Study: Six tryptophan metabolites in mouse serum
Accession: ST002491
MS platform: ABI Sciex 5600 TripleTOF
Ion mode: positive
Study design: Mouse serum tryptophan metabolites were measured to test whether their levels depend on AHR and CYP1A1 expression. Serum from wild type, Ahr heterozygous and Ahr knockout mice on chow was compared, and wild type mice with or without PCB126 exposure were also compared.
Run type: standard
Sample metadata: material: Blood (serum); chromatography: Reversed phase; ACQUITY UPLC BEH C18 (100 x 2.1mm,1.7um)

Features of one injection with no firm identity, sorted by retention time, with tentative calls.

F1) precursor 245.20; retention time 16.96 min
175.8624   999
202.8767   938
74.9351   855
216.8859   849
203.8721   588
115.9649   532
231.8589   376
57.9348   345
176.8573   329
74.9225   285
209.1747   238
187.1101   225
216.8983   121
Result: Reads as inorganic or metal-containing ion. This scan alone may not settle the call.

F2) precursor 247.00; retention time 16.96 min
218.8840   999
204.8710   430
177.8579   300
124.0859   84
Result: Reads as inorganic or metal-containing ion. This scan alone may not settle the call.

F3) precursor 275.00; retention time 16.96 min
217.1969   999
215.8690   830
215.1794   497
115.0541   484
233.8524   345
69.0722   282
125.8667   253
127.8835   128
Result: Reads as inorganic or metal-containing ion. This scan alone may not settle the call.

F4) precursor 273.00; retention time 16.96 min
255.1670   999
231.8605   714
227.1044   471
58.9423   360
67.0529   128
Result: Reads as inorganic or metal-containing ion. This scan alone may not settle the call.

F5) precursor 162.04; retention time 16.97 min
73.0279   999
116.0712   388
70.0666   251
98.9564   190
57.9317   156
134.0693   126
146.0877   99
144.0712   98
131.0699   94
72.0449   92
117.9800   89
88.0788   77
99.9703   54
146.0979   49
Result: Unknown.

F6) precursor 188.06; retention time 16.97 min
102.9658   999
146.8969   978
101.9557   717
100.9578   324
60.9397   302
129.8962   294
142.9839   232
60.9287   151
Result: Reads as inorganic or metal-containing ion.

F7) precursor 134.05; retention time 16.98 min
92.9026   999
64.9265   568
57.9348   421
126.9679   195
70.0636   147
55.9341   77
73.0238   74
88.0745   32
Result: Reads as inorganic or metal-containing ion.

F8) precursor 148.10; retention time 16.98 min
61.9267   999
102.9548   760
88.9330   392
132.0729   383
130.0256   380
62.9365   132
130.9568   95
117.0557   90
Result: Reads as inorganic or metal-containing ion. This scan alone may not settle the call.

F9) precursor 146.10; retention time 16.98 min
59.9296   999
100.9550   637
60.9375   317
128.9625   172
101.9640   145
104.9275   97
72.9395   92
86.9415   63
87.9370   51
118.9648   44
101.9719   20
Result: Reads as inorganic or metal-containing ion.

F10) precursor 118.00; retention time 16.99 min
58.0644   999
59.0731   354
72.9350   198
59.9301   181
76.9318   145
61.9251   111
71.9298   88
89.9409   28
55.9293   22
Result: Reads as inorganic or metal-containing ion. This scan alone may not settle the call.

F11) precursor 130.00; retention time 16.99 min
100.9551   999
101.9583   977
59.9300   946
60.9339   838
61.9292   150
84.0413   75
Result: Reads as inorganic or metal-containing ion.

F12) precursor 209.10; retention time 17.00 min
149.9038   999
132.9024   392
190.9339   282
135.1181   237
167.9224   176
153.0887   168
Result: Reads as inorganic or metal-containing ion. This scan alone may not settle the call.

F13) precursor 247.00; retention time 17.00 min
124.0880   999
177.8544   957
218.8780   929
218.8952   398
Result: Reads as inorganic or metal-containing ion. This scan alone may not settle the call.

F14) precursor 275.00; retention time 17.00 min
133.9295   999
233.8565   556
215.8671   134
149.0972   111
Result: Reads as inorganic or metal-containing ion. This scan alone may not settle the call.

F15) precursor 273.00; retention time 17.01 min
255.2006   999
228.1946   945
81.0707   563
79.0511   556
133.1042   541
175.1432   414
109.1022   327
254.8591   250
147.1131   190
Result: Reads as inorganic or metal-containing ion. This scan alone may not settle the call.

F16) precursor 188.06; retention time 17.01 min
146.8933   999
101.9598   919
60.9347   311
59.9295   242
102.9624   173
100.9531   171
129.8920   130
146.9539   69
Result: Reads as inorganic or metal-containing ion.

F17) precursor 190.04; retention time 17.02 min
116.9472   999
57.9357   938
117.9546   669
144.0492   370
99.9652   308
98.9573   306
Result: Reads as inorganic or metal-containing ion. This scan alone may not settle the call.

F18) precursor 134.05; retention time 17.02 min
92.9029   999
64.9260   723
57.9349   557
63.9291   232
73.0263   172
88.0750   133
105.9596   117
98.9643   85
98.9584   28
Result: Reads as inorganic or metal-containing ion.

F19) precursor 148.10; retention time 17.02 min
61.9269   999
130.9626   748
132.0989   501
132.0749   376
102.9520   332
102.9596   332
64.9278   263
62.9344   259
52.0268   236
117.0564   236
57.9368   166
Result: Reads as inorganic or metal-containing ion. This scan alone may not settle the call.
